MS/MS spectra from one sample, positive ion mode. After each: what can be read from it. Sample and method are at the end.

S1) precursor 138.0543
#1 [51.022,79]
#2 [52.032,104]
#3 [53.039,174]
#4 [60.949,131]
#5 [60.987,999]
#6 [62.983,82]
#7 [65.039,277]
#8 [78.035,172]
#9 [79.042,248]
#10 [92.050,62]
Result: Composition C7H8NO2+; not identified further. Some main peaks are unassigned, so the spectrum may be mixed. It comes off at 70 s.

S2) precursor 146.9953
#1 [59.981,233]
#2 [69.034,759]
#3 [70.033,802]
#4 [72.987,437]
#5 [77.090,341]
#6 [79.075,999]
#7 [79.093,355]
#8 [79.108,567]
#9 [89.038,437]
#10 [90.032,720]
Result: Tentative composition C4H4ClN2O2+. This scan alone may not settle the call. Some main peaks are unassigned, so the spectrum may be mixed. It comes off at 60 s.

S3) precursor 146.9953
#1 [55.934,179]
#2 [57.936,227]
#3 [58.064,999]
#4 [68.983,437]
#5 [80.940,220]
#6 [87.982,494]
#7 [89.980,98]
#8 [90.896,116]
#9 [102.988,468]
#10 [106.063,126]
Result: Likely inorganic or metal-containing ion. This scan alone may not settle the call. It comes off at 61 s.

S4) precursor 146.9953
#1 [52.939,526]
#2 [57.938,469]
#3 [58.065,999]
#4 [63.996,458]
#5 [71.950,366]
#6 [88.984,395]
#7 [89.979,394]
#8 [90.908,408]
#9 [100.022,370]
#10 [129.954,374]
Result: Likely inorganic or metal-containing ion. This scan alone may not settle the call. It comes off at 70 s.

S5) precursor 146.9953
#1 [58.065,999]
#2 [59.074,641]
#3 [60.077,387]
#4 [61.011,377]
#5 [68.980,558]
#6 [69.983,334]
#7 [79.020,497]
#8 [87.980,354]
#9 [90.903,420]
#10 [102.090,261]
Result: Likely inorganic or metal-containing ion. This scan alone may not settle the call. It comes off at 68 s.

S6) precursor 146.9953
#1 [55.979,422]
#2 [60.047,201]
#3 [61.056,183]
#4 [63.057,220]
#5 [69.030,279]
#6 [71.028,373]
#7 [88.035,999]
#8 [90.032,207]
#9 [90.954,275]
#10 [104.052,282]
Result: Tentative composition C4H4ClN2O2+. This scan alone may not settle the call. Some main peaks are unassigned, so the spectrum may be mixed. It comes off at 62 s.

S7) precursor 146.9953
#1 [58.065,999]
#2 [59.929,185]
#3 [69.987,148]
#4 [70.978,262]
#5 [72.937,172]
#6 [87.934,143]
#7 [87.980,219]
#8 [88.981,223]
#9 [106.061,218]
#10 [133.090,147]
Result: Likely inorganic or metal-containing ion. This scan alone may not settle the call. It comes off at 67 s.

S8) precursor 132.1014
#1 [55.934,109]
#2 [56.942,48]
#3 [58.065,999] [C3H8N+ (loss of C3H6O2)]
#4 [59.072,120]
Result: Ion C6H14NO2+, likely [M+H]+ of C6H13NO2; structure open. Class: Carboxylic acids and derivatives. It comes off at 67 s.

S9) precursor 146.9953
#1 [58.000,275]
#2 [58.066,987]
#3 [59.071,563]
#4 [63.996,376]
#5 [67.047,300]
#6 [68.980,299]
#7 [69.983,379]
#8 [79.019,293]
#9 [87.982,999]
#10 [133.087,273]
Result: Likely inorganic or metal-containing ion. This scan alone may not settle the call. It comes off at 64 s.

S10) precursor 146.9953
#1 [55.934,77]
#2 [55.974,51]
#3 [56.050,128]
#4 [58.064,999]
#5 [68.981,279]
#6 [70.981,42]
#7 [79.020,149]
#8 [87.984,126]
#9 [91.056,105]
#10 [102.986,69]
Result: Likely inorganic or metal-containing ion. This scan alone may not settle the call. It comes off at 60 s.

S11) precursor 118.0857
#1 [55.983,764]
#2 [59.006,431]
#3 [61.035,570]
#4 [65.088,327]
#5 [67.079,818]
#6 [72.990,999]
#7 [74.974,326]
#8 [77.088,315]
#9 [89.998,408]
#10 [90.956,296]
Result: Tentative composition C5H12NO2+. Some main peaks are unassigned, so the spectrum may be mixed. It comes off at 60 s.

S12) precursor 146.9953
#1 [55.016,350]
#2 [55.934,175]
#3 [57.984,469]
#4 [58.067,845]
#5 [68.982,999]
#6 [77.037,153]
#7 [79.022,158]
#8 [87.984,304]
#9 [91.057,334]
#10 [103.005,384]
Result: Likely inorganic or metal-containing ion. This scan alone may not settle the call. It comes off at 65 s.

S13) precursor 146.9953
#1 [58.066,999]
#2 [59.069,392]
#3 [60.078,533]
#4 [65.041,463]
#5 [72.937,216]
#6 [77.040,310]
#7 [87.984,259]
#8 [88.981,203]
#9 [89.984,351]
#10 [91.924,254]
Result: Likely inorganic or metal-containing ion. This scan alone may not settle the call. It comes off at 69 s.

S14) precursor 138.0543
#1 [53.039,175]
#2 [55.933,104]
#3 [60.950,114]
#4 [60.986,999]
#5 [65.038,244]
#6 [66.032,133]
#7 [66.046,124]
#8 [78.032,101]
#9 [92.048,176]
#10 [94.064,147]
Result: Composition C7H8NO2+; not identified further. Some main peaks are unassigned, so the spectrum may be mixed. It comes off at 66 s.

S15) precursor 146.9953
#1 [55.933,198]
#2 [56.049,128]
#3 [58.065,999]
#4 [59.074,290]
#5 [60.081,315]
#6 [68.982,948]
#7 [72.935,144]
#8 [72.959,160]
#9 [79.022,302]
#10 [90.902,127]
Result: Likely inorganic or metal-containing ion. This scan alone may not settle the call. It comes off at 63 s.

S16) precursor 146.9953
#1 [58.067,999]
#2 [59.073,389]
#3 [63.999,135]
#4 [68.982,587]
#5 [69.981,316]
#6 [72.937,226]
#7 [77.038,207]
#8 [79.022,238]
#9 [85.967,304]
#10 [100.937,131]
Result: Likely inorganic or metal-containing ion. This scan alone may not settle the call. It comes off at 66 s.

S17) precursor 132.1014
#1 [55.935,208]
#2 [58.064,999] [C3H8N+ (loss of C3H6O2)]
#3 [59.072,174]
#4 [60.069,63]
#5 [72.938,45]
#6 [74.920,46]
Result: Ion C6H14NO2+, likely [M+H]+ of C6H13NO2; structure open. Class: Carboxylic acids and derivatives. It comes off at 62 s.

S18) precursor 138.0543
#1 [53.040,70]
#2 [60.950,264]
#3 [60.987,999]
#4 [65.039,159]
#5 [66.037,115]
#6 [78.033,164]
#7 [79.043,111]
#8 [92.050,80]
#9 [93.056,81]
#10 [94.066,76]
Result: Composition C7H8NO2+; not identified further. This scan alone may not settle the call. Some main peaks are unassigned, so the spectrum may be mixed. It comes off at 59 s.

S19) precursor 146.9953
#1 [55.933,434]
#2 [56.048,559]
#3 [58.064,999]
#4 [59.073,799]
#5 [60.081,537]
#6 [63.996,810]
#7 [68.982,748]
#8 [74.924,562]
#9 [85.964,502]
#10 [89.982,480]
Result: Likely inorganic or metal-containing ion. This scan alone may not settle the call. It comes off at 68 s.

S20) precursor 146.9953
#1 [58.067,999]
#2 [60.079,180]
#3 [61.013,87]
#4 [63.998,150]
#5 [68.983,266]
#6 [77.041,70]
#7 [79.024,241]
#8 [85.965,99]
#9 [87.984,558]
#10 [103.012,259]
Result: Likely inorganic or metal-containing ion. This scan alone may not settle the call. It comes off at 61 s.

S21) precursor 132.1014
#1 [55.934,116]
#2 [58.066,999] [C3H8N+ (loss of C3H6O2)]
#3 [59.069,104]
Result: Ion C6H14NO2+, likely [M+H]+ of C6H13NO2; structure open. It comes off at 65 s.
Chance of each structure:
  Alanine betaine, CC(C(=O)[O-])[N+](C)(C)C as [M+H]+: 20%
  (2-methoxy-2-oxoethyl)-trimethylazanium, COC(=O)C[N+](C)(C)C as [M]+: 6%
  Beta-alanine betaine, C[N+](C)(C)CCC(=O)[O-] as [M+H]+: 5%
  (3-hydroxy-2-oxopropyl)-trimethylazanium, C[N+](C)(C)CC(=O)CO as [M]+: 3%
  none of these: 66%

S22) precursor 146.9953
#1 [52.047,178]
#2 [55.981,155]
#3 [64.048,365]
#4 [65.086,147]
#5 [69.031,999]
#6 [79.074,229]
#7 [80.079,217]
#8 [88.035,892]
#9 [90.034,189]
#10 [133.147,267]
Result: Likely inorganic or metal-containing ion. This scan alone may not settle the call. It comes off at 71 s.

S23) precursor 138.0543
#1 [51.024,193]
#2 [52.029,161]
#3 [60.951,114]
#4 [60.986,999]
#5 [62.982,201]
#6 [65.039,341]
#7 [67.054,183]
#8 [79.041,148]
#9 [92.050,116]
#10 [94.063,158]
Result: Composition C7H8NO2+; not identified further. Some main peaks are unassigned, so the spectrum may be mixed. It comes off at 71 s.

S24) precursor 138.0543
#1 [52.032,336]
#2 [53.037,572] [C4H5+ (loss of C3H3NO2)]
#3 [60.950,370]
#4 [60.986,999]
#5 [65.038,665] [C5H5+ (loss of C2H3NO2)]
#6 [66.035,311] [C4H4N+ (loss of C3H4O2)]
#7 [67.042,216]
#8 [78.034,716] [C5H4N+ (loss of C2H4O2)]
#9 [79.043,539]
#10 [92.049,482] [C6H6N+ (loss of CH2O2)]
Result: Composition C7H8NO2+; not identified further. Class: Pyridines and derivatives. It comes off at 72 s.

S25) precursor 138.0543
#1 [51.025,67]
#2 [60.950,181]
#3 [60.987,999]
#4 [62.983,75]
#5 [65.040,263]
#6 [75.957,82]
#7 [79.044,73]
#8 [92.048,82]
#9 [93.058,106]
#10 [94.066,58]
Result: Composition C7H8NO2+; not identified further. This scan alone may not settle the call. Some main peaks are unassigned, so the spectrum may be mixed. It comes off at 66 s.

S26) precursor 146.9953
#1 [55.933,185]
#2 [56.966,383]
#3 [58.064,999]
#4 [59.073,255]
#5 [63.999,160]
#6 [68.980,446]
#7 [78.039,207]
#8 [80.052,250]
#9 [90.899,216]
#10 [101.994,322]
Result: Likely inorganic or metal-containing ion. This scan alone may not settle the call. It comes off at 65 s.

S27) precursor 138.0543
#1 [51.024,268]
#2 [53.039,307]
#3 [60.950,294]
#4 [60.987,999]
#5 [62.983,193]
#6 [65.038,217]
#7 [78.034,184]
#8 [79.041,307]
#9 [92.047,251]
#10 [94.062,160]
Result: Composition C7H8NO2+; not identified further. This scan alone may not settle the call. Some main peaks are unassigned, so the spectrum may be mixed. It comes off at 72 s.

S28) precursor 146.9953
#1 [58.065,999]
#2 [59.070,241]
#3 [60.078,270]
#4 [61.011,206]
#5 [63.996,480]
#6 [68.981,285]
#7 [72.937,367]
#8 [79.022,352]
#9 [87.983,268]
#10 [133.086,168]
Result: Likely inorganic or metal-containing ion. This scan alone may not settle the call. It comes off at 63 s.

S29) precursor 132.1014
#1 [55.934,141]
#2 [56.941,101]
#3 [58.065,999] [C3H8N+ (loss of C3H6O2)]
#4 [59.071,84]
#5 [60.082,58]
#6 [61.008,44]
#7 [93.057,59]
Result: Ion C6H14NO2+, likely [M+H]+ of C6H13NO2; structure open. Class: Carboxylic acids and derivatives. It comes off at 68 s.

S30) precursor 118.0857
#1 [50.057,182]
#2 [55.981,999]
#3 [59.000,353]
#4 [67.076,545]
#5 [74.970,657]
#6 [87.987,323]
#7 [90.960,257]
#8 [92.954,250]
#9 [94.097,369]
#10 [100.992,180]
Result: Tentative composition C5H12NO2+. Some main peaks are unassigned, so the spectrum may be mixed. It comes off at 71 s.

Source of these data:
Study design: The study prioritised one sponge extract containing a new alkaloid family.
Method: UPLC-QTOF MS/MS, Agilent 6545
Run type: standard
Dataset: Marine Specimens Lab
